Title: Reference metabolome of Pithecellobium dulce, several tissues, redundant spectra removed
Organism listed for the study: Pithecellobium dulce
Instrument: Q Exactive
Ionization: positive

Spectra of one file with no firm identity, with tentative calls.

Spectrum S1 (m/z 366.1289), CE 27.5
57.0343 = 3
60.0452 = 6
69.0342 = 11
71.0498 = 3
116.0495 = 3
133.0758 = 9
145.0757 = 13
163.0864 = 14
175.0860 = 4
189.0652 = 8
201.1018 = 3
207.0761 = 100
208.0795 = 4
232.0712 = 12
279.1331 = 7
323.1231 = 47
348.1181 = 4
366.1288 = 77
Ion C16H20N3O7+, likely [M+H]+ of C16H19N3O7; structure open. Confidence 0.80.
Peaks:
- 60.0452: C2H6NO+
- 69.0342: C4H5O+
- 133.0758: C8H9N2+
- 145.0757: C9H9N2+
- 163.0864: C9H11N2O+
- 175.0860: C10H11N2O+ loss of C6H9NO6
- 189.0652: C10H9N2O2+ loss of C6H11NO5
- 207.0761: C10H11N2O3+ loss of C6H9NO4
- 232.0712: C11H10N3O3+ loss of C5H10O4
- 323.1231: C15H19N2O6+ loss of HNCO
- 348.1181: C16H18N3O6+ loss of H2O
- 366.1288: C16H20N3O7+ (precursor)

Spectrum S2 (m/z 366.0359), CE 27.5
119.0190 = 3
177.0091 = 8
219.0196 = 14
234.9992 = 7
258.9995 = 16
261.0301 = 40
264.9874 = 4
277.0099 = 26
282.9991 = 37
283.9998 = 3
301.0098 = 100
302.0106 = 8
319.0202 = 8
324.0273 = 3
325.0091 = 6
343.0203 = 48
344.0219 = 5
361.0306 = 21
Reads as metal adduct ion. Confidence 0.53.

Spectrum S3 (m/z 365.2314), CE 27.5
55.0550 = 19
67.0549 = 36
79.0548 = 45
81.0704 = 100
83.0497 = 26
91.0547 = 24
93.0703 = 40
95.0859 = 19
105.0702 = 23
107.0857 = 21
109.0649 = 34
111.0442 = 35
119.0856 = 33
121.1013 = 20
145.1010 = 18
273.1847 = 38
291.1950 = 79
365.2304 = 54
Ranked ion formulas (unconfirmed): C21H33O5+, score 0.82. Assuming C21H33O5+: peaks explained: 291.1950 C18H27O3+, 273.1847 C18H25O2+, 145.1010 C11H13+, 121.1013 C9H13+, 119.0856 C9H11+, 111.0442 C6H7O2+, 109.0649 C7H9O+, 107.0857 C8H11+, 105.0702 C8H9+, 95.0859 C7H11+, 93.0703 C7H9+, 91.0547 C7H7+, 83.0497 C5H7O+, 81.0704 C6H9+, 79.0548 C6H7+, 67.0549 C5H7+, 55.0550 C4H7+. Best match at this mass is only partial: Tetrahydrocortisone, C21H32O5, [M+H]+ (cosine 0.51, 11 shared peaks).

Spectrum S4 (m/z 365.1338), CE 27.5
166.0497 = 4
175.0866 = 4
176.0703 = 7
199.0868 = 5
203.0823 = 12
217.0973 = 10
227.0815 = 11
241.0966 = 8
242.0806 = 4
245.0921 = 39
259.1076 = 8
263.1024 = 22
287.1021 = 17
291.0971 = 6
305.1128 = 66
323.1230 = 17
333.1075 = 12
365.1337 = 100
Ion C17H21N2O7+, likely [M+H]+ of C17H20N2O7; structure open. Confidence 0.86.
Peaks:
- 166.0497: C8H8NO3+ loss of C9H13NO4
- 175.0866: C10H11N2O+ loss of C7H10O6
- 176.0703: C10H10NO2+ loss of C7H11NO5
- 199.0868: C12H11N2O+ loss of C5H10O6
- 203.0823: C11H11N2O2+ loss of C6H10O5
- 217.0973: C12H13N2O2+ loss of C5H8O5
- 227.0815: C13H11N2O2+ loss of C4H10O5
- 241.0966: C14H13N2O2+ loss of C3H8O5
- 242.0806: C14H12NO3+ loss of C3H9NO4
- 245.0921: C13H13N2O3+ loss of C4H8O4
- 259.1076: C14H15N2O3+ loss of C3H6O4
- 263.1024: C13H15N2O4+ loss of C4H6O3
- 287.1021: C15H15N2O4+ loss of C2H6O3
- 291.0971: C14H15N2O5+ loss of C3H6O2
- 305.1128: C15H17N2O5+ loss of C2H4O2
- 323.1230: C15H19N2O6+ loss of C2H2O
- 333.1075: C16H17N2O6+ loss of CH4O
- 365.1337: C17H21N2O7+ (precursor)

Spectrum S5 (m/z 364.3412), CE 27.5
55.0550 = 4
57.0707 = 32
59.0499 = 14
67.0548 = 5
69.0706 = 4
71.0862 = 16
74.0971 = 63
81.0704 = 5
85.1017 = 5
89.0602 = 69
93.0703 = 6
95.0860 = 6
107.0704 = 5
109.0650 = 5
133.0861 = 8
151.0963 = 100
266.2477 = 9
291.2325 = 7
Ion formula probably C20H46NO4+. Confidence 0.83.
Peaks:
- 55.0550: C4H7+
- 57.0707: C4H9+
- 59.0499: C3H7O+
- 67.0548: C5H7+
- 69.0706: C5H9+
- 71.0862: C5H11+
- 81.0704: C6H9+
- 85.1017: C6H13+
- 93.0703: C7H9+
- 95.0860: C7H11+
- 107.0704: C4H11O3+
- 109.0650: C7H9O+
- 151.0963: C6H15O4+
- 266.2477: C17H32NO+ loss of C3H14O3

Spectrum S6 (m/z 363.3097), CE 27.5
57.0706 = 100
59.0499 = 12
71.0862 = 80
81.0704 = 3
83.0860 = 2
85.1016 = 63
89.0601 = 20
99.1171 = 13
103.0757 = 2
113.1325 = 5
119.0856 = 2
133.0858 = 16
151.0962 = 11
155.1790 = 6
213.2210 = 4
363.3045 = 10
Likely 3,6,9,12-Tetraoxatetracosan-1-ol, CCCCCCCCCCCCOCCOCCOCCOCCO or a close isomer (C20H42O5, [M+H]+). Confidence 0.83.
Peaks:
- 57.0706: C4H9+
- 59.0499: C3H7O+
- 71.0862: C5H11+
- 85.1016: C6H13+
- 99.1171: C7H15+
- 113.1325: C8H17+
- 151.0962: C6H15O4+
- 155.1790: C11H23+
Possible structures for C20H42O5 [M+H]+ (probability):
- 3,6,9,12-Tetraoxatetracosan-1-ol, CCCCCCCCCCCCOCCOCCOCCOCCO (0.83)
- not listed (0.17)

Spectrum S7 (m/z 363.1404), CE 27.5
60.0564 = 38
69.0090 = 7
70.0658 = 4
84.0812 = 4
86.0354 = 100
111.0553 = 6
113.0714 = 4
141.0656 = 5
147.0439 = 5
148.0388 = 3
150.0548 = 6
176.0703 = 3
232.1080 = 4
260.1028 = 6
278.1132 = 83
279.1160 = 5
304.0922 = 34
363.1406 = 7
Low-mass fragments fit 141.0656 C6H9N2O2+, 111.0553 C5H7N2O+, 69.0090 C2HN2O+. Formula: undetermined. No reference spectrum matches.

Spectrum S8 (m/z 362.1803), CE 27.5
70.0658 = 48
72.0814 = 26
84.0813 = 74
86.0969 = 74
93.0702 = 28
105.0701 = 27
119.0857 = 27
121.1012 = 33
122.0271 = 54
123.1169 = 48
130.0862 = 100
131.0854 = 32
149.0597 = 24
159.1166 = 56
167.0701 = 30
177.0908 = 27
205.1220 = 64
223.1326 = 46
Ion formula probably C16H28NO8+. Confidence 0.59.
Peaks:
- 70.0658: C4H8N+
- 72.0814: C4H10N+
- 84.0813: C5H10N+
- 86.0969: C5H12N+
- 93.0702: C7H9+
- 105.0701: C8H9+
- 119.0857: C9H11+
- 121.1012: C9H13+
- 123.1169: C9H15+
- 130.0862: C6H12NO2+
- 131.0854: C10H11+
- 149.0597: C9H9O2+
- 159.1166: C12H15+
- 167.0701: C9H11O3+ loss of C7H17NO5
- 177.0908: C11H13O2+ loss of C5H15NO6
- 205.1220: C13H17O2+ loss of C3H11NO6
- 223.1326: C13H19O3+ loss of C3H9NO5

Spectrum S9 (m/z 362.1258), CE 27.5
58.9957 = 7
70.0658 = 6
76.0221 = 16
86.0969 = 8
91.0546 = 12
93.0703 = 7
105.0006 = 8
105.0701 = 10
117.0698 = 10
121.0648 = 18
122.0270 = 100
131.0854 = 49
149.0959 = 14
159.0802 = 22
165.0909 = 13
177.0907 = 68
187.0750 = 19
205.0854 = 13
Low-mass fragments fit 131.0854 C10H11+, 121.0648 C8H9O+, 117.0698 C9H9+, 105.0701 C8H9+, 93.0703 C7H9+, 91.0546 C7H7+, 86.0969 C5H12N+, 70.0658 C4H8N+. Ranked ion formulas (unconfirmed): C15H24NO7S+, score 0.48. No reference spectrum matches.

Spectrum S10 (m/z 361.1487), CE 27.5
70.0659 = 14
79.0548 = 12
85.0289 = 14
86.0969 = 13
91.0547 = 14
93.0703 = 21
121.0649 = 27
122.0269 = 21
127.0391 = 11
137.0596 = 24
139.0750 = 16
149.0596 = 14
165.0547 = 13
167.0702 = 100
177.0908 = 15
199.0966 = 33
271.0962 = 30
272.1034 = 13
Neutral losses: C6H10O5 to 199.0966. Low-mass fragments fit 127.0391 C6H7O3+, 121.0649 C8H9O+, 93.0703 C7H9+, 91.0547 C7H7+, 86.0969 C5H12N+, 85.0289 C4H5O2+, 79.0548 C6H7+. Formula: undetermined. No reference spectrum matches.

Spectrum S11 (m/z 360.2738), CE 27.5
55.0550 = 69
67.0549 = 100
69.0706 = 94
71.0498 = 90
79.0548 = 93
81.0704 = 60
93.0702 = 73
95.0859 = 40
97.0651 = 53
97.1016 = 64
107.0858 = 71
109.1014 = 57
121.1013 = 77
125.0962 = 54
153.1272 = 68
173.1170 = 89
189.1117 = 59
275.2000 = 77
Ion C19H38NO5+, likely [M+NH4]+ of C19H34O5; structure open. Confidence 0.81.
Peaks:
- 55.0550: C4H7+
- 67.0549: C5H7+
- 69.0706: C5H9+
- 71.0498: C4H7O+
- 79.0548: C6H7+
- 81.0704: C6H9+
- 93.0702: C7H9+
- 95.0859: C7H11+
- 97.0651: C6H9O+
- 97.1016: C7H13+
- 107.0858: C8H11+
- 109.1014: C8H13+
- 121.1013: C9H13+
- 125.0962: C8H13O+
- 153.1272: C10H17O+
- 173.1170: C9H17O3+ loss of C10H21NO2
- 189.1117: C9H17O4+ loss of C10H21NO
- 275.2000: C18H27O2+ loss of CH11NO3

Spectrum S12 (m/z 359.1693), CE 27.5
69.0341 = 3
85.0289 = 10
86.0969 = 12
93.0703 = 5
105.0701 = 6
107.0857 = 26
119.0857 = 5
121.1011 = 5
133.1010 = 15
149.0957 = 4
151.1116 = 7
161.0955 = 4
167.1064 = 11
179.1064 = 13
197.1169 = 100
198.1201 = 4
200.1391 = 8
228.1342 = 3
Neutral losses: C6H10O5 to 197.1169, C6H12O6 to 179.1064. Low-mass fragments fit 151.1116 C10H15O+, 133.1010 C10H13+, 107.0857 C8H11+, 105.0701 C8H9+, 93.0703 C7H9+, 86.0969 C5H12N+, 85.0289 C4H5O2+. Formula: undetermined. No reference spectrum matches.

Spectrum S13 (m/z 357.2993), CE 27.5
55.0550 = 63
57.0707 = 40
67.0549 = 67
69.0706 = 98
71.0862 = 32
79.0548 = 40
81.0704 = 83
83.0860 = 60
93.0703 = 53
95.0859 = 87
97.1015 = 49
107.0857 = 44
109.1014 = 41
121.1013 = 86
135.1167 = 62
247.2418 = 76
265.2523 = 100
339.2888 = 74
Tentatively the lipid MG 18:1 (C21H40O4, [M+H]+). Confidence 0.50.
Peaks:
- 55.0550: C4H7+
- 57.0707: C4H9+
- 67.0549: C5H7+
- 69.0706: C5H9+
- 71.0862: C5H11+
- 79.0548: C6H7+
- 81.0704: C6H9+
- 83.0860: C6H11+
- 93.0703: C7H9+
- 95.0859: C7H11+
- 97.1015: C7H13+
- 107.0857: C8H11+
- 109.1014: C8H13+
- 121.1013: C9H13+
- 135.1167: C10H15+
- 247.2418: C18H31+ loss of C3H10O4
- 265.2523: C18H33O+ loss of C3H8O3
- 339.2888: C21H39O3+ loss of H2O

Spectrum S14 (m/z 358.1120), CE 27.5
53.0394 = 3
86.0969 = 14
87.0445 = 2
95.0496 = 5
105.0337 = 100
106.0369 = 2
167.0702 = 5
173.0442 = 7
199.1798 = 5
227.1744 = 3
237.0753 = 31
Ion formula probably C15H20NO9+. Confidence 0.61.
Peaks:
- 86.0969: C5H12N+
- 95.0496: C6H7O+
- 105.0337: C7H5O+
- 167.0702: C9H11O3+ loss of C6H9NO6
- 173.0442: C7H9O5+ loss of C8H11NO4
- 237.0753: C12H13O5+ loss of C3H7NO4

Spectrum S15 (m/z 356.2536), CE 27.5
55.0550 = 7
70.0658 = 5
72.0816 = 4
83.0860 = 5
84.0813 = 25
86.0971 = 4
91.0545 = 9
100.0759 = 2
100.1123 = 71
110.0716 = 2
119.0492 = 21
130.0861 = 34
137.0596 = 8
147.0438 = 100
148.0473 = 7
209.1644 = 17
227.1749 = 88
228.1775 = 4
Ion formula probably C18H34N3O4+. Confidence 0.59.
Peaks:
- 55.0550: C4H7+
- 70.0658: C4H8N+
- 83.0860: C6H11+
- 84.0813: C5H10N+
- 91.0545: C7H7+
- 100.1123: C6H14N+
- 119.0492: C8H7O+
- 130.0861: C6H12NO2+
- 137.0596: C8H9O2+
- 147.0438: C9H7O2+
- 209.1644: C12H21N2O+ loss of C6H13NO3
- 227.1749: C12H23N2O2+ loss of C6H11NO2

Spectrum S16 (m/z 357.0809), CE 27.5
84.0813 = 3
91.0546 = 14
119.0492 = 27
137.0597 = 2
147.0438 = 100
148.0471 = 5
[M+H]+ of C15H16O10, probably Coumaroyl + C6H9O8, O=C(C=Cc1ccc(O)cc1)OC(C(=O)O)C(O)C(O)C(O)C(=O)O. Confidence 0.80.
Peaks:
- 91.0546: C7H7+ benzyl/tropylium
- 119.0492: C8H7O+
- 147.0438: C9H7O2+ coumaroyl acylium
Possible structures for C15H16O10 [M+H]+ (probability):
- Coumaroyl + C6H9O8, O=C(C=Cc1ccc(O)cc1)OC(C(=O)O)C(O)C(O)C(O)C(=O)O (0.80)
- not listed (0.20)

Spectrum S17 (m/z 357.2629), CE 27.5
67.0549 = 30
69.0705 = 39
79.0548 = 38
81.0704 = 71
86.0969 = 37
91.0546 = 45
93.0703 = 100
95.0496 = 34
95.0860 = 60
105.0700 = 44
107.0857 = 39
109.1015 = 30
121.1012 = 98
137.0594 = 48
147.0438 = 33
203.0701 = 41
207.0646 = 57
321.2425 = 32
Neutral losses: 2 H2O to 321.2425. Low-mass fragments fit 121.1012 C9H13+, 109.1015 C8H13+, 107.0857 C8H11+, 105.0700 C8H9+, 95.0860 C7H11+, 95.0496 C6H7O+, 93.0703 C7H9+, 91.0546 C7H7+, 86.0969 C5H12N+, 81.0704 C6H9+, 79.0548 C6H7+, 69.0705 C5H9+, 67.0549 C5H7+. Possible markers: 91.0546 (benzyl or tropylium), 86.0969 (leucine or isoleucine immonium). Formula: undetermined. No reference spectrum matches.

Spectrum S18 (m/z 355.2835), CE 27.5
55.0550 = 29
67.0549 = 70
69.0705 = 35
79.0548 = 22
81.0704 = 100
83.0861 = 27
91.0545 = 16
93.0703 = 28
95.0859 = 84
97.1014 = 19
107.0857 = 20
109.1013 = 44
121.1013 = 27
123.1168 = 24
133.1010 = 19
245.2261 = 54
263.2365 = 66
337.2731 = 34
Ion C21H39O4+, likely [M+H]+ of C21H38O4; structure open. Confidence 0.97.
Peaks:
- 55.0550: C4H7+
- 67.0549: C5H7+
- 69.0705: C5H9+
- 79.0548: C6H7+
- 81.0704: C6H9+
- 83.0861: C6H11+
- 91.0545: C7H7+
- 93.0703: C7H9+
- 95.0859: C7H11+
- 97.1014: C7H13+
- 107.0857: C8H11+
- 109.1013: C8H13+
- 121.1013: C9H13+
- 123.1168: C9H15+
- 133.1010: C10H13+
- 245.2261: C18H29+ loss of C3H10O4
- 263.2365: C18H31O+ loss of C3H8O3
- 337.2731: C21H37O3+ loss of H2O

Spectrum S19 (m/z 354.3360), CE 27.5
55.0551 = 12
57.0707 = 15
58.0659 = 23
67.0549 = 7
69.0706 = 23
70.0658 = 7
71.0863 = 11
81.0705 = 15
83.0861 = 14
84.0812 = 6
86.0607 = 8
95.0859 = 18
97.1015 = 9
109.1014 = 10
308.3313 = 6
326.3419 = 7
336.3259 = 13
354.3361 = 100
Ion C22H44NO2+, likely [M+H]+ of C22H43NO2; structure open. Confidence 0.75.
Peaks:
- 55.0551: C4H7+
- 57.0707: C4H9+
- 58.0659: C3H8N+
- 67.0549: C5H7+
- 69.0706: C5H9+
- 70.0658: C4H8N+
- 71.0863: C5H11+
- 81.0705: C6H9+
- 83.0861: C6H11+
- 84.0812: C5H10N+
- 86.0607: C4H8NO+
- 95.0859: C7H11+
- 97.1015: C7H13+
- 109.1014: C8H13+
- 308.3313: C21H42N+ loss of CH2O2
- 326.3419: C21H44NO+ loss of CO
- 336.3259: C22H42NO+ loss of H2O
- 354.3361: C22H44NO2+ (precursor)

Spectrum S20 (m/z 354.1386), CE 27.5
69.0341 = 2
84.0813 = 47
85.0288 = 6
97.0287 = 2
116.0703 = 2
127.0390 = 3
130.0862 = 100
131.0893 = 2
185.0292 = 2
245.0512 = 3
Low-mass fragments fit 130.0862 C6H12NO2+, 85.0288 C4H5O2+, 84.0813 C5H10N+. Possible markers: 84.0813 (lysine or pipecolate immonium). Ranked ion formulas (unconfirmed): C13H24NO10+, score 0.87. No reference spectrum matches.

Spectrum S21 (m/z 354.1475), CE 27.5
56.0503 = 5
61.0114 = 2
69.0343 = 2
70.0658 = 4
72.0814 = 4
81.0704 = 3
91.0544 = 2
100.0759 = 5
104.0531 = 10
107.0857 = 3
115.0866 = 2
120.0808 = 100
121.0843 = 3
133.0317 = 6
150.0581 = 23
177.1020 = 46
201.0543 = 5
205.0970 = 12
[M+H]+ of C16H23N3O4S; a weak lead is Gly-Phe-Met, CSCCC(NC(=O)C(Cc1ccccc1)NC(=O)CN)C(=O)O or something close to it. Confidence 0.60.
Peaks:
- 56.0503: C3H6N+
- 70.0658: C4H8N+
- 100.0759: C5H10NO+
- 104.0531: C4H10NS+
- 120.0808: C8H10N+
- 133.0317: C5H9O2S+
- 150.0581: C5H12NO2S+
- 177.1020: C10H13N2O+ loss of C6H11NO3S
- 201.0543: C12H9O3+ loss of C4H15N3OS
- 205.0970: C11H13N2O2+ loss of C5H11NO2S
Possible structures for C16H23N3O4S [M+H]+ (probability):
- Gly-Phe-Met, CSCCC(NC(=O)C(Cc1ccccc1)NC(=O)CN)C(=O)O (0.60)
- Phe-Gly-Met, CSCCC(NC(=O)CNC(=O)C(N)Cc1ccccc1)C(=O)O (0.03)
- not listed (0.37)

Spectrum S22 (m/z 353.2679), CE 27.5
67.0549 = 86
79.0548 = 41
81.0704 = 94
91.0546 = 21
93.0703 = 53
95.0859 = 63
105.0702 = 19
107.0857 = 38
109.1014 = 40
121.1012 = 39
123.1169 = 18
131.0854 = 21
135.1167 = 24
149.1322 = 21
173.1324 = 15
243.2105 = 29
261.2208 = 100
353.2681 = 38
Tentatively the lipid MG 18:3 (C21H36O4, [M+H]+). Confidence 0.57.
Peaks:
- 67.0549: C5H7+
- 79.0548: C6H7+
- 81.0704: C6H9+
- 91.0546: C7H7+
- 93.0703: C7H9+
- 95.0859: C7H11+
- 105.0702: C8H9+
- 107.0857: C8H11+
- 109.1014: C8H13+
- 121.1012: C9H13+
- 123.1169: C9H15+
- 131.0854: C10H11+
- 135.1167: C10H15+
- 149.1322: C11H17+
- 173.1324: C13H17+ loss of C8H20O4
- 243.2105: C18H27+ loss of C3H10O4
- 261.2208: C18H29O+ loss of C3H8O3
- 353.2681: C21H37O4+ (precursor)

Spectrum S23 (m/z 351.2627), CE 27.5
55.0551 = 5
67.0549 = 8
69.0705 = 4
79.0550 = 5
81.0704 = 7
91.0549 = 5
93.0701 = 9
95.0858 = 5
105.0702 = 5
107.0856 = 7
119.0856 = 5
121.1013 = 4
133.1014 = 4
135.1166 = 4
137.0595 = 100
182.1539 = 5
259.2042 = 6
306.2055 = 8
Ion formula probably C20H35N2O3+. Confidence 0.63.
Peaks:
- 55.0551: C4H7+
- 67.0549: C5H7+
- 69.0705: C5H9+
- 79.0550: C6H7+
- 81.0704: C6H9+
- 91.0549: C7H7+
- 93.0701: C7H9+
- 95.0858: C7H11+
- 105.0702: C8H9+
- 107.0856: C8H11+
- 119.0856: C9H11+
- 121.1013: C9H13+
- 133.1014: C10H13+
- 135.1166: C10H15+
- 137.0595: C8H9O2+
- 182.1539: C11H20NO+ loss of C9H15NO2
- 306.2055: C18H28NO3+ loss of C2H7N
Possible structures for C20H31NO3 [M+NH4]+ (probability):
- N-[(4-hydroxy-3-methoxyphenyl)methyl]dodec-9-enamide, CCC=CCCCCCCCC(=O)NCc1ccc(O)c(OC)c1 (0.14)
- N-[(4-ethoxy-3-methoxyphenyl)methyl]-8-methylnon-6-enamide, CCOc1ccc(CNC(=O)CCCCC=CC(C)C)cc1OC (0.10)
- not listed (0.76)

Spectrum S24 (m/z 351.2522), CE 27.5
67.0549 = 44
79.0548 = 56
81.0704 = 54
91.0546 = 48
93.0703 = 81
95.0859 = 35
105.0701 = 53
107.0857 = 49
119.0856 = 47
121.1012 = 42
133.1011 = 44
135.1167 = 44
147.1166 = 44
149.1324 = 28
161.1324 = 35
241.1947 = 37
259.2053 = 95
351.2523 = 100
Ion C21H35O4+, likely [M+H]+ of C21H34O4; structure open. Confidence 0.93.
Peaks:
- 67.0549: C5H7+
- 79.0548: C6H7+
- 81.0704: C6H9+
- 91.0546: C7H7+
- 93.0703: C7H9+
- 95.0859: C7H11+
- 105.0701: C8H9+
- 107.0857: C8H11+
- 119.0856: C9H11+
- 121.1012: C9H13+
- 133.1011: C10H13+
- 135.1167: C10H15+
- 147.1166: C11H15+
- 149.1324: C11H17+
- 161.1324: C12H17+ loss of C9H18O4
- 241.1947: C18H25+ loss of C3H10O4
- 259.2053: C18H27O+ loss of C3H8O3
- 351.2523: C21H35O4+ (precursor)

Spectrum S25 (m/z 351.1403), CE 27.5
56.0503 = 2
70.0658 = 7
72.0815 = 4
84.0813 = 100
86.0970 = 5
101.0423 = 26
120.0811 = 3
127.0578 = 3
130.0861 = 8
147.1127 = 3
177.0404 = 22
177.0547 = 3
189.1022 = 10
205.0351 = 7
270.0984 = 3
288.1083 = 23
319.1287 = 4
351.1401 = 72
Ion C14H27N2O4S2+, likely [M+H]+ of C14H26N2O4S2; structure open. Confidence 0.90.
Peaks:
- 70.0658: C4H8N+
- 72.0815: C4H10N+
- 84.0813: C5H10N+
- 86.0970: C5H12N+
- 101.0423: C5H9S+
- 130.0861: C6H12NO2+
- 177.0404: C7H13OS2+ loss of C7H14N2O3
- 189.1022: C11H13N2O+ loss of C3H14O3S2
- 205.0351: C8H13O2S2+ loss of C6H14N2O2
- 288.1083: C13H22NO2S2+ loss of CH5NO2
- 351.1401: C14H27N2O4S2+ (precursor)
